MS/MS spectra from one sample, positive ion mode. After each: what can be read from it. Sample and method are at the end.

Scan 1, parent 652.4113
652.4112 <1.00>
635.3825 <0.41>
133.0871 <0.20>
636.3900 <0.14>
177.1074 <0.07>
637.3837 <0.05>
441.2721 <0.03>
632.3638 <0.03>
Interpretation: Precursor loses NH3 to 635.3825. No confident formula. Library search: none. Eluted at 252 s.

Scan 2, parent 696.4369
696.4341 <1.00> [C30H66NO16+ (precursor)]
679.4114 <0.39> [C30H63O16+ (loss of NH3)]
680.4106 <0.14>
133.0836 <0.11>
177.1112 <0.09>
694.4010 <0.06>
693.4217 <0.04>
692.3992 <0.04>
Interpretation: [M+NH4]+ of C30H62O16, probably HO-PEG15-OH, OCCOCCOCCOCCOCCOCCOCCOCCOCCOCCOCCOCCOCCOCCOCCO. Eluted at 256 s.
Possible structures for C30H62O16 [M+NH4]+ (probability): HO-PEG15-OH, OCCOCCOCCOCCOCCOCCOCCOCCOCCOCCOCCOCCOCCOCCOCCO 73%; none of these 27%

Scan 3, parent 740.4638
740.4647 <1.00> [C32H70NO17+ (precursor)]
723.4378 <0.31> [C32H67O17+ (loss of NH3)]
724.4379 <0.11>
177.1161 <0.08>
133.0853 <0.06>
Interpretation: Tentatively HO-PEG16-OH, OCCOCCOCCOCCOCCOCCOCCOCCOCCOCCOCCOCCOCCOCCOCCOCCO (C32H66O17, [M+NH4]+). Eluted at 262 s.
Possible structures for C32H66O17 [M+NH4]+ (probability): HO-PEG16-OH, OCCOCCOCCOCCOCCOCCOCCOCCOCCOCCOCCOCCOCCOCCOCCOCCO 53%; none of these 47%

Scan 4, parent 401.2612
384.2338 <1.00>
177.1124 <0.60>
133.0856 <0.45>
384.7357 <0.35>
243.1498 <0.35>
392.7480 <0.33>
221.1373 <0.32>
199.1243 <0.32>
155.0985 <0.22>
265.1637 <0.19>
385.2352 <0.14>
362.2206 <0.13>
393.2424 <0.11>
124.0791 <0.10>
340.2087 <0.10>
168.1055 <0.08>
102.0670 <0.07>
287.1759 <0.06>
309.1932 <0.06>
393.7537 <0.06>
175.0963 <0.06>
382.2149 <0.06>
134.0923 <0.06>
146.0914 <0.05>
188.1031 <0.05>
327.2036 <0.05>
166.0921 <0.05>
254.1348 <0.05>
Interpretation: Precursor loses NH3 to 384.2338. No confident formula. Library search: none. Eluted at 265 s.

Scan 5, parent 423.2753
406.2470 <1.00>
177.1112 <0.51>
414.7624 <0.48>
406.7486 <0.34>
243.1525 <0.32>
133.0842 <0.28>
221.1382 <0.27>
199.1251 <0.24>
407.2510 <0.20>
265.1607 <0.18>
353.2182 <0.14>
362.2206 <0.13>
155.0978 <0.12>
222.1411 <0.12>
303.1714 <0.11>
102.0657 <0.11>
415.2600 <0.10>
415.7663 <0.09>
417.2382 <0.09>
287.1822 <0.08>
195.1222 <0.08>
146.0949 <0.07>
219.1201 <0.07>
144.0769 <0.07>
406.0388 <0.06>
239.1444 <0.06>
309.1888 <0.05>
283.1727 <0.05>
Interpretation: Precursor loses NH3 to 406.2470. By mass alone: 102.0657 C3H8N3O+. No confident formula. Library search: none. Eluted at 271 s.

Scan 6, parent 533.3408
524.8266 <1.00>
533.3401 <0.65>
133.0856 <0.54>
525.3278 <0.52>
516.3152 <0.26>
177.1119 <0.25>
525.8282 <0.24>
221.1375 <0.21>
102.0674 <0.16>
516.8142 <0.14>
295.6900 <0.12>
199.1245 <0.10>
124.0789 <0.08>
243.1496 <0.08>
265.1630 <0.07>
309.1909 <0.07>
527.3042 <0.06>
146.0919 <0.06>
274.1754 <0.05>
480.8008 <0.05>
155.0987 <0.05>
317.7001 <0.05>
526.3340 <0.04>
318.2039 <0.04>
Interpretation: Precursor loses NH3 to 516.3152. No confident formula. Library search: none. Eluted at 284 s.

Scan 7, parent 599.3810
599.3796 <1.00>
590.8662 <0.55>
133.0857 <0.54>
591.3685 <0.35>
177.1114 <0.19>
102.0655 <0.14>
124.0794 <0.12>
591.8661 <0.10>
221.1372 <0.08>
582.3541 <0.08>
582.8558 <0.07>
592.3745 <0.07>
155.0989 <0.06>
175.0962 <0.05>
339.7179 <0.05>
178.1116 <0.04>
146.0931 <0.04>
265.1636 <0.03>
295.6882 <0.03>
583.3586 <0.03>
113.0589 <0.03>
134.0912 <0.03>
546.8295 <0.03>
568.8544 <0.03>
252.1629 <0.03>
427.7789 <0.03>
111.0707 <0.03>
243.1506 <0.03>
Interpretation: Precursor loses NH3 to 582.3541. By mass alone: 102.0655 C3H8N3O+. No confident formula. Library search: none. Eluted at 291 s.

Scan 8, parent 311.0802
311.0802 <1.00> [C12H15N4O4S+ (precursor)]
156.0764 <0.40> [C6H10N3O2+ from *Nc1cc(OC)nc(OC)n1]
108.0442 <0.18> [C6H6NO+]
156.0108 <0.11> [C6H6NO2S+ from *S(=O)(=O)c1ccc(N)cc1]
154.0605 <0.10> [C6H8N3O2+ from *Nc1cc(OC)nc(OC)n1]
173.0592 <0.09>
245.1045 <0.06> [C12H13N4O2+ (loss of H2O2S)]
157.0146 <0.04>
141.0530 <0.04>
230.0781 <0.04>
155.0685 <0.03>
151.1082 <0.02>
218.0266 <0.02> [C11H8NO2S+ (loss of CH7N3O2)]
Interpretation: [M+H]+ of C12H14N4O4S, probably Sulfadimethoxine, COc1cc(NS(=O)(=O)c2ccc(N)cc2)nc(OC)n1. Eluted at 294 s.
Possible structures for C12H14N4O4S [M+H]+ (probability): Sulfadimethoxine, COc1cc(NS(=O)(=O)c2ccc(N)cc2)nc(OC)n1 77%; sulphamoprine, COc1cc(OC)nc(NS(=O)(=O)c2ccc(N)cc2)n1 9%; Sulfadoxine, COc1ncnc(NS(=O)(=O)c2ccc(N)cc2)c1OC 5%; none of these 9%

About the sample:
Organism or sample type: Homo sapiens
Acquired on: maXis
Study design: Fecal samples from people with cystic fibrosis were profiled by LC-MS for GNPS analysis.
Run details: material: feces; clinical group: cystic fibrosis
Data set: CF Fecal study
Accession: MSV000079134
